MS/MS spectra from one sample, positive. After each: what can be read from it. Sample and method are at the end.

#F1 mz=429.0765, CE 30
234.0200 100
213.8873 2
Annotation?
Tentative composition C12H26KN2O8S2+. Another ion of the same compound would help confirm this. Confidence 0.78. tR 6.2 min.
Peaks:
  234.0200 = C6H13KNO4S+

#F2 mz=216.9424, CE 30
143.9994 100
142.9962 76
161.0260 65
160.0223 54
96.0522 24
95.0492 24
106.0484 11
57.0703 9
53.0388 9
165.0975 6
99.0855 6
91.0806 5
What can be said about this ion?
No confident formula. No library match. tR 6.2 min.

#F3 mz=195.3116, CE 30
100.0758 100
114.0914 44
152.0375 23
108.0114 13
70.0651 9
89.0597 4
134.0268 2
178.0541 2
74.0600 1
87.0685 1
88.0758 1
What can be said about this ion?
No confident formula. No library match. tR 6.2 min.

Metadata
Species: Arabidopsis thaliana
Mass spectrometer: Thermo Q Exactive HF hybrid Orbitrap
Material: plant tissue
Method: HILIC amide, positive mode
Study: Arabidopsis Nit1 knockout metabolomics
Repository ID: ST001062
